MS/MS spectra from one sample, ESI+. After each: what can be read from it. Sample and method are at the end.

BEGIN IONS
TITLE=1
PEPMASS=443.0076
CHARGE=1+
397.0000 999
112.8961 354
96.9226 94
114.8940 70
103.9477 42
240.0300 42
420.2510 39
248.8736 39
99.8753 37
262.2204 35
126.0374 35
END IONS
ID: Likely inorganic or metal-containing ion. Estimated probability 0.80. Eluted at 0.8 min.

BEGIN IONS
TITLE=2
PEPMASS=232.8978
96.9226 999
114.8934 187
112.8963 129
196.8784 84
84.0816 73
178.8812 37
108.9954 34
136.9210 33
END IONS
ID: Likely inorganic or metal-containing ion. Estimated probability 0.80. Eluted at 0.8 min.

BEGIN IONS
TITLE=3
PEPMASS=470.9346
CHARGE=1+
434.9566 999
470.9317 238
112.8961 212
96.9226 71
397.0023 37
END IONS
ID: Likely inorganic or metal-containing ion. Estimated probability 0.80. Eluted at 0.8 min.

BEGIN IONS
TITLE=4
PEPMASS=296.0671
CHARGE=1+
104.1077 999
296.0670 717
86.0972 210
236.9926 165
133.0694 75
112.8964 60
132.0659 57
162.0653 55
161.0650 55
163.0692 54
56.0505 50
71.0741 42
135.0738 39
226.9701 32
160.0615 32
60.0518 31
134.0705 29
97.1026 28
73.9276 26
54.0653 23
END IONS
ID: [M+K]+ of C8H20NO6P, probably Glycero-3-phosphocholine, C[N+](C)(C)CCOP(=O)([O-])OCC(O)CO. Estimated probability 0.81. Eluted at 0.8 min.
Structure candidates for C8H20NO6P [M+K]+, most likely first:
- Glycero-3-phosphocholine, C[N+](C)(C)CCOP(=O)([O-])OCC(O)CO 0.81
- not listed 0.19
Assigned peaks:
- 296.0670 = C8H20KNO6P+ (precursor)
- 132.0659 = C5H10NO3+ (loss of C3H10KO3P)
- 104.1077 = C5H14NO+ choline
- 86.0972 = C5H12N+
- 56.0505 = C3H6N+

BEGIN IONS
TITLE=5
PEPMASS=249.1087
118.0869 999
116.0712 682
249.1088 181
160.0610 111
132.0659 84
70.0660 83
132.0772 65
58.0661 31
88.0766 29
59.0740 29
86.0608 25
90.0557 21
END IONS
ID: Tentatively 2-[2-[bis(carboxymethyl)amino]ethyl-methylamino]acetic acid, CN(CCN(CC(=O)O)CC(=O)O)CC(=O)O (C9H16N2O6, [M+H]+). Likely class: Carboxylic acids and derivatives. Estimated probability 0.62. Eluted at 0.9 min.
Structure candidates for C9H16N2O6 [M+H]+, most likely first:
- 2-[2-[bis(carboxymethyl)amino]ethyl-methylamino]acetic acid, CN(CCN(CC(=O)O)CC(=O)O)CC(=O)O 0.62
- CC(NCCN(CC(=O)O)CC(=O)O)C(=O)O (in silico) 0.03
- not listed 0.35
Assigned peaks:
- 249.1088 = C9H17N2O6+ (precursor)
- 160.0610 = C6H10NO4+ (loss of C3H7NO2)
- 132.0659 = C5H10NO3+ (loss of C4H7NO3)
- 118.0869 = C5H12NO2+ (loss of C4H5NO4)
- 116.0712 = C5H10NO2+ (loss of C4H7NO4)
- 70.0660 = C4H8N+ (loss of C5H9NO6)

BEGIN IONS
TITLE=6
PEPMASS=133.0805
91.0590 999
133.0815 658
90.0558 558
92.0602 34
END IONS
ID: The ion is C4H10N3O2+. What was isolated is the M+1 isotope of that ion. Eluted at 0.9 min.

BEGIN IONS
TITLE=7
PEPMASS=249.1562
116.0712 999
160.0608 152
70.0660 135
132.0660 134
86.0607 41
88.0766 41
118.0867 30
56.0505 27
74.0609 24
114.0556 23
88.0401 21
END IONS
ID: Tentative formulas, best first: C9H21N4O4+ 0.72. Top candidate: [M+H]+ of C9H20N4O4. Assuming C9H21N4O4+: assigned ions: 160.0608 C6H10NO4+, 132.0660 C5H10NO3+, 116.0712 C5H10NO2+, 88.0766 C4H10NO+, 86.0607 C4H8NO+, 70.0660 C4H8N+. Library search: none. Eluted at 0.9 min.

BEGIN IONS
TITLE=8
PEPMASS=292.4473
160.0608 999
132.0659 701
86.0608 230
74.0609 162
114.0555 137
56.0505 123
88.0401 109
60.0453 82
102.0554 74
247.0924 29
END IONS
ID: By mass alone: 88.0401 C3H6NO2+, 86.0608 C4H8NO+, 74.0609 C3H8NO+, 60.0453 C2H6NO+, 56.0505 C3H6N+. Formula: undetermined. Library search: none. Eluted at 0.9 min.

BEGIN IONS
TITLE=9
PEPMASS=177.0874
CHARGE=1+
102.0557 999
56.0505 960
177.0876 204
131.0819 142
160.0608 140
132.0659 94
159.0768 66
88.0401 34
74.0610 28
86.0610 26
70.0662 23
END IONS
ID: [M+H]+ of C6H12N2O4, probably Ethylenediaminediacetic acid, O=C(O)CNCCNCC(=O)O. Estimated probability 0.71. Eluted at 0.9 min.
Structure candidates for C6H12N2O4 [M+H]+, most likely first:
- Ethylenediaminediacetic acid, O=C(O)CNCCNCC(=O)O 0.71
- 2-[2-aminoethyl(carboxymethyl)amino]acetic acid, NCCN(CC(=O)O)CC(=O)O 0.11
- not listed 0.18
Assigned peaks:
- 177.0876 = C6H13N2O4+ (precursor)
- 160.0608 = C6H10NO4+ (loss of NH3)
- 159.0768 = C6H11N2O3+ (loss of H2O)
- 132.0659 = C5H10NO3+ (loss of CH3NO)
- 131.0819 = C5H11N2O2+ (loss of CH2O2)
- 102.0557 = C4H8NO2+ from *CCNCC(=O)O
- 56.0505 = C3H6N+ (loss of C3H7NO4)

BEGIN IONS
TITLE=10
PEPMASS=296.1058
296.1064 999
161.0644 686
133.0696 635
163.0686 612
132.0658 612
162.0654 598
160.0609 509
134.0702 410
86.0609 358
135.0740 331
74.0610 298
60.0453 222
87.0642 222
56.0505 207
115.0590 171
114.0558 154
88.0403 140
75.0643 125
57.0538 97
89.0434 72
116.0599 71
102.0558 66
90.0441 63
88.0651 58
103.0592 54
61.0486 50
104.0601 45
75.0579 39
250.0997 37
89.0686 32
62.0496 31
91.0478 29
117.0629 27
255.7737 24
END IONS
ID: By mass alone: 132.0658 C5H10NO3+, 114.0558 C5H8NO2+, 102.0558 C4H8NO2+, 88.0403 C3H6NO2+, 86.0609 C4H8NO+, 74.0610 C3H8NO+, 60.0453 C2H6NO+, 56.0505 C3H6N+. Formula: undetermined. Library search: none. Eluted at 0.9 min.

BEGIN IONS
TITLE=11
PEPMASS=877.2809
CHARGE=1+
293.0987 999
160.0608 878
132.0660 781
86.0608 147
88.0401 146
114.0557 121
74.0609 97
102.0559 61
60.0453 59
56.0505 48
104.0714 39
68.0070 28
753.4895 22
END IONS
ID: By mass alone: 132.0660 C5H10NO3+, 114.0557 C5H8NO2+, 102.0559 C4H8NO2+, 88.0401 C3H6NO2+, 86.0608 C4H8NO+, 74.0609 C3H8NO+, 60.0453 C2H6NO+. Formula: undetermined. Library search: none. Eluted at 0.9 min.

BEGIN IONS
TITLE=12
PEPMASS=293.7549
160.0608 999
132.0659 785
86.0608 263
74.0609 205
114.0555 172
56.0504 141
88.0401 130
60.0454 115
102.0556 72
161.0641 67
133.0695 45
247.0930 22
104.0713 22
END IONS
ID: By mass alone: 88.0401 C3H6NO2+, 86.0608 C4H8NO+, 74.0609 C3H8NO+, 60.0454 C2H6NO+, 56.0504 C3H6N+. Formula: undetermined. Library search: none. Eluted at 0.9 min.

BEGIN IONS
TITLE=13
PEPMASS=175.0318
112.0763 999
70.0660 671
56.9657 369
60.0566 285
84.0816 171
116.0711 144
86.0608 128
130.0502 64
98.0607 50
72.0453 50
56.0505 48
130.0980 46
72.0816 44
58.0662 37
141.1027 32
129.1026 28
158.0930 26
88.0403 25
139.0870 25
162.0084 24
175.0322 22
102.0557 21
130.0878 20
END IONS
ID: By mass alone: 130.0502 C5H8NO3+, 98.0607 C5H8NO+. Formula: undetermined. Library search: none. Eluted at 0.9 min.

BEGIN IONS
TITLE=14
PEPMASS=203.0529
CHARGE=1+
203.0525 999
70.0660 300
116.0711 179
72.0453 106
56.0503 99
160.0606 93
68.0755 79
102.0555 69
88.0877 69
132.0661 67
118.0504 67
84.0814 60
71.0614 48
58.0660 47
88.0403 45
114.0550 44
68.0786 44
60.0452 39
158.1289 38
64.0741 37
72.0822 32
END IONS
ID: By mass alone: 72.0453 C3H6NO+, 60.0452 C2H6NO+, 56.0503 C3H6N+. Formula: undetermined. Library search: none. Eluted at 1.0 min.

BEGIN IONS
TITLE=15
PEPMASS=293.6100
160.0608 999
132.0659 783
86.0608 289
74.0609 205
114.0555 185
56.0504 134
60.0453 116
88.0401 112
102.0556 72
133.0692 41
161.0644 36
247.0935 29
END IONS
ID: By mass alone: 88.0401 C3H6NO2+, 86.0608 C4H8NO+, 74.0609 C3H8NO+, 60.0453 C2H6NO+, 56.0504 C3H6N+. Formula: undetermined. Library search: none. Eluted at 1.0 min.

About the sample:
Sample origin: Mus musculus
Acquired on: Q Exactive
Preparation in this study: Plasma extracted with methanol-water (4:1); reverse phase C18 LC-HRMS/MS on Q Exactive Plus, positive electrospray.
This injection: method: C18 positive, Q Exactive Plus; health: healthy; treatment: antibiotics; strain: C57Bl/6j; material: blood plasma; extract: methanol-water (4:1)
Title: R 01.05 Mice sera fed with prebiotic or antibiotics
